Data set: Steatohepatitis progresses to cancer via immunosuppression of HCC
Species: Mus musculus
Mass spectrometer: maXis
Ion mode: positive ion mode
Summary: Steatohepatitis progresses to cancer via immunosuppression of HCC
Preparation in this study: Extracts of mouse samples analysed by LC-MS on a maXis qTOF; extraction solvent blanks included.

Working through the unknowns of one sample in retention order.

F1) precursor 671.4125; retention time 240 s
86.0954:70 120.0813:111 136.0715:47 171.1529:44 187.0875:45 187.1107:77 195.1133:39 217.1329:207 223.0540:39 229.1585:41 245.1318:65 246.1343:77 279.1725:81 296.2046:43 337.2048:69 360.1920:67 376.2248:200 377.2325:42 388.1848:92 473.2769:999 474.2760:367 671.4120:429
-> [M+H]+ of C35H54N6O7; a weak lead is CC(C)CC(NC(=O)C(Cc1ccccc1)NC(=O)C1CCCN1C(=O)C1CCCN1C(=O)C(NC(=O)C(N)C(C)C)C(C)C)C(=O)O or something close to it. (p = 0.54).
Candidates for C35H54N6O7 [M+H]+, with the chance of each: CC(C)CC(NC(=O)C(Cc1ccccc1)NC(=O)C1CCCN1C(=O)C1CCCN1C(=O)C(NC(=O)C(N)C(C)C)C(C)C)C(=O)O (0.54); CCC(C)C(NC(=O)C(Cc1ccccc1)NC(=O)C1CCCN1C(=O)C1CCCN1C(=O)C(NC(=O)C(N)C(C)C)C(C)C)C(=O)O (in silico) (0.05); something else (0.41)
Peak formulas, by exact mass: 671.4120 C35H55N6O7+ precursor; 474.2760 C24H36N5O5+ (loss of C11H19NO2); 296.2046 C20H26NO+; 279.1725 C15H23N2O3+; 187.1107 C8H15N2O3+; 187.0875 C11H11N2O+; 136.0715 C3H10N3O3+; 120.0813 C8H10N+; 86.0954 C5H12N+

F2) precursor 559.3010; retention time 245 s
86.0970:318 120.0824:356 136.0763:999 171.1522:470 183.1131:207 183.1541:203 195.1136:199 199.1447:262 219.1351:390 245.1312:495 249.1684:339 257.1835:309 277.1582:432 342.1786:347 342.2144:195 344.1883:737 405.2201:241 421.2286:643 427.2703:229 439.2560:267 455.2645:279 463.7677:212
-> Low-mass fragments fit 171.1522 C9H19N2O+, 86.0970 C5H12N+.

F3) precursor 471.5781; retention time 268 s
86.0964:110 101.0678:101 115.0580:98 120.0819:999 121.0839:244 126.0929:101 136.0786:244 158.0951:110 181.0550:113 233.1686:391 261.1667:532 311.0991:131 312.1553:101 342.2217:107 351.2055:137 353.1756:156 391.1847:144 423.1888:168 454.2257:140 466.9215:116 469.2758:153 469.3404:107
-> Low-mass fragments fit 86.0964 C5H12N+.

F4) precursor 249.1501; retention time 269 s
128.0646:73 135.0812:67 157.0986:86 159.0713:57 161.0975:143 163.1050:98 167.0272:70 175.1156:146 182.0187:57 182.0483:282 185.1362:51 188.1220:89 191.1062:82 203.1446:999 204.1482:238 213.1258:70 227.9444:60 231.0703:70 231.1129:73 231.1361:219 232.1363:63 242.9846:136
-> Likely formula C15H20O3 ([M+H]+, ion C15H21O3+). A better scan would help confirm this. (p = 0.74).
Peak formulas, by exact mass: 203.1446 C14H19O+ (loss of CH2O2); 191.1062 C12H15O2+ (loss of C3H6O); 161.0975 C11H13O+ (loss of C4H8O2); 135.0812 C9H11O+ (loss of C6H10O2)

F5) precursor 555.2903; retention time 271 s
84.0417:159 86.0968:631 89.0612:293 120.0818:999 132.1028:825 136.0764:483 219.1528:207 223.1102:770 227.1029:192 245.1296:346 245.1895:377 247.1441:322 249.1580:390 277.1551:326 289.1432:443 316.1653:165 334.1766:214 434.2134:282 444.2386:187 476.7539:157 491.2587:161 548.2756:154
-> Low-mass fragments fit 89.0612 C4H9O2+, 86.0968 C5H12N+.

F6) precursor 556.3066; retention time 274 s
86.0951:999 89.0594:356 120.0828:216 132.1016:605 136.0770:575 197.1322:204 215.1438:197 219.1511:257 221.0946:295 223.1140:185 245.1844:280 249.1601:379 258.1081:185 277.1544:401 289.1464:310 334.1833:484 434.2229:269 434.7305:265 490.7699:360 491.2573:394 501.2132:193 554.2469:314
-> Low-mass fragments fit 89.0594 C4H9O2+, 86.0951 C5H12N+.

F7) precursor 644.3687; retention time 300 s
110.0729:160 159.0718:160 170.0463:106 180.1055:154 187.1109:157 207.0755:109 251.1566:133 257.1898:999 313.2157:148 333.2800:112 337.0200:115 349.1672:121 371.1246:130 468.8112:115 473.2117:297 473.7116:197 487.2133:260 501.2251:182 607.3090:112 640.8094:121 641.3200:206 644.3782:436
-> Candidate ion formulas, none certain: C29H60NO10P2+ 0.08.

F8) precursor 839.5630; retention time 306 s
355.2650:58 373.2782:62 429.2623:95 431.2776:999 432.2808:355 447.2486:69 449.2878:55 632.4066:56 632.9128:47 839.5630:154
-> Composition C48H80NaO10+; not identified further. A better scan would help confirm this. (p = 0.91).
Peak formulas, by exact mass: 839.5630 C48H80NaO10+ precursor; 447.2486 C27H36NaO4+

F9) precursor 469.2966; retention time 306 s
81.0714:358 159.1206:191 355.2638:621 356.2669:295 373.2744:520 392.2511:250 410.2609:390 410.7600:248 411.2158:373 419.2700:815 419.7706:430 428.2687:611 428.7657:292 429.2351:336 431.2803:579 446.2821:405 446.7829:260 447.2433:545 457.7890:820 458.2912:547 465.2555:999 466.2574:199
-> Low-mass fragments fit 81.0714 C6H9+.

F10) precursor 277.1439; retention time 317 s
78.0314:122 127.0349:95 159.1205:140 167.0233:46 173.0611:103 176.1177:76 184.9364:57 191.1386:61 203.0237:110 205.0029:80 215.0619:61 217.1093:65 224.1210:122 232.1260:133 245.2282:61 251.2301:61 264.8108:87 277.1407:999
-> Tentative composition C14H22NaO4+. This ion alone may not settle the call.

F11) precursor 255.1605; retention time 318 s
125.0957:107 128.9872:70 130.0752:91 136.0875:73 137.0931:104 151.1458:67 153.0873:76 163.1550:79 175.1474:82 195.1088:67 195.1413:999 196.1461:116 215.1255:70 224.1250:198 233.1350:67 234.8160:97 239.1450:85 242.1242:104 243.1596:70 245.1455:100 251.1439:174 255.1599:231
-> Tentative composition C14H23O4+. A better scan would help confirm this. (p = 0.77).
Peak formulas, by exact mass: 255.1599 C14H23O4+ precursor; 195.1413 C12H19O2+ (loss of C2H4O2); 175.1474 C13H19+ (loss of CH4O4); 125.0957 C8H13O+ (loss of C6H10O3)

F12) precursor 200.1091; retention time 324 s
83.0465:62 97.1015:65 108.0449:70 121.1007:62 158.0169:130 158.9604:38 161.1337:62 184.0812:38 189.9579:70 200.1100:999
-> Tentative composition C13H14NO+. A better scan would help confirm this.

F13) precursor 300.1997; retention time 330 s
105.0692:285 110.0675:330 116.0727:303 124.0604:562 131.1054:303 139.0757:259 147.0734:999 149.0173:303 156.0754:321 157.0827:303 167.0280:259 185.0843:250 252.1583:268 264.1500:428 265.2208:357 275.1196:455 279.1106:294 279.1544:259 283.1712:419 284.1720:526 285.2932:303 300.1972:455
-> Tentative composition C16H30NO2S+. A better scan would help confirm this.

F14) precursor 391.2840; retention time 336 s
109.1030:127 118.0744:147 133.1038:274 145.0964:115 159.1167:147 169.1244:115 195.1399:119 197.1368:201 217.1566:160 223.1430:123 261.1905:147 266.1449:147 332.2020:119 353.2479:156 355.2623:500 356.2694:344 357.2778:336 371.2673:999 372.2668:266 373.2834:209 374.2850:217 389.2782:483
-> Composition C24H39O4+; not identified further. A better scan would help confirm this.

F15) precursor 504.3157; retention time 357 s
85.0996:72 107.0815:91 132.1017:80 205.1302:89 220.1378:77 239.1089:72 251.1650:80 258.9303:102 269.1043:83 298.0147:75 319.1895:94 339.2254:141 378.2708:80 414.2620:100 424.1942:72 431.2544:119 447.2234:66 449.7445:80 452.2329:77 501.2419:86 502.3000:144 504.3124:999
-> Composition C27H47NNaO4S+; not identified further. Likely class: Steroids and steroid derivatives. This ion alone may not settle the call. (p = 0.95).
Peak formulas, by exact mass: 504.3124 C27H47NNaO4S+ precursor; 414.2620 C23H37NNaO4+ (loss of C4H10S); 220.1378 C10H22NO2S+; 132.1017 C6H14NO2+

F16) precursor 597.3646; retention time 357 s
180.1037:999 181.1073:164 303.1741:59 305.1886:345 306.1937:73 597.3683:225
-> Likely Stercobilinogen, CCC1C(=O)NC(Cc2[nH]c(Cc3[nH]c(CC4NC(=O)C(C)C4CC)c(C)c3CCC(=O)O)c(CCC(=O)O)c2C)C1C (C33H48N4O6, [M+H]+). Likely class: Tetrapyrroles and derivatives. (p = 0.70).
Candidates for C33H48N4O6 [M+H]+, with the chance of each: Stercobilinogen, CCC1C(=O)NC(Cc2[nH]c(Cc3[nH]c(CC4NC(=O)C(C)C4CC)c(C)c3CCC(=O)O)c(CCC(=O)O)c2C)C1C (0.70); something else (0.30)
Peak formulas, by exact mass: 597.3683 C33H49N4O6+ precursor; 180.1037 C10H14NO2+

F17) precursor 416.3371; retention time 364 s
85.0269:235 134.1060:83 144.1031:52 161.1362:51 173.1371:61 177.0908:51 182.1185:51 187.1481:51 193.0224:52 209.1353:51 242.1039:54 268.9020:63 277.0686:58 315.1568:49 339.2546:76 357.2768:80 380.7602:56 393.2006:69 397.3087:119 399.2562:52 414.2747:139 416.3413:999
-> Tentative composition C23H46NO5+. A better scan would help confirm this.

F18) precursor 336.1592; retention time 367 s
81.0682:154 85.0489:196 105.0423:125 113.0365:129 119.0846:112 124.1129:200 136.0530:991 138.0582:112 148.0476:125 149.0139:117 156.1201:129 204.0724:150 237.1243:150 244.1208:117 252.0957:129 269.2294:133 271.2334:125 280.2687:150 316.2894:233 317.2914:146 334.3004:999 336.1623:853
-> Not annotated.

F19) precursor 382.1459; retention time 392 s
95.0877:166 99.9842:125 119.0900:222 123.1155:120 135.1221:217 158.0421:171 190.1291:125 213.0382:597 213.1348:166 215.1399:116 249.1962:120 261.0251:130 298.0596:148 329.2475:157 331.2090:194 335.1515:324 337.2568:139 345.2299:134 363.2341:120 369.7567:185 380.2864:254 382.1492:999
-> Low-mass fragments fit 95.0877 C7H11+.

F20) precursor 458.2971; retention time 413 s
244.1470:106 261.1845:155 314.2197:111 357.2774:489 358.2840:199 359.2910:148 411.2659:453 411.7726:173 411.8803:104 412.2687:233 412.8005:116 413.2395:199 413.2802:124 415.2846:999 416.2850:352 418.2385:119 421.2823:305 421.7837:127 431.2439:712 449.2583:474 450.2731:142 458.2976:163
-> Precursor loses C2H2O to 416.2850, C2H7N to 413.2395.

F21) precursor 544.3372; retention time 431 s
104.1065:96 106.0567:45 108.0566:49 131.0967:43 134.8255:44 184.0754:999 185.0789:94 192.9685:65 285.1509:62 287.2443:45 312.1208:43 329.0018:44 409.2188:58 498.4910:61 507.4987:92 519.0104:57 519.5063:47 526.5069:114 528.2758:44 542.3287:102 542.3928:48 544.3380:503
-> Likely formula C28H50NO7P ([M+H]+, ion C28H51NO7P+). A better scan would help confirm this. (p = 0.77).
Peak formulas, by exact mass: 544.3380 C28H51NO7P+ precursor; 312.1208 C11H23NO7P+; 104.1065 C5H14NO+

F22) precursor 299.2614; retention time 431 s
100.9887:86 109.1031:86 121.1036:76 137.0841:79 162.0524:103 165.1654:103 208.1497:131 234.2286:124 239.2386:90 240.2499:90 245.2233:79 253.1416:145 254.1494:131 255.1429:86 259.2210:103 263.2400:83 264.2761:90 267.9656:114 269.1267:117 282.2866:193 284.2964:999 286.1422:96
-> Tentative composition C18H35O3+. A better scan would help confirm this. Much of the strong signal is not assigned to this ion.
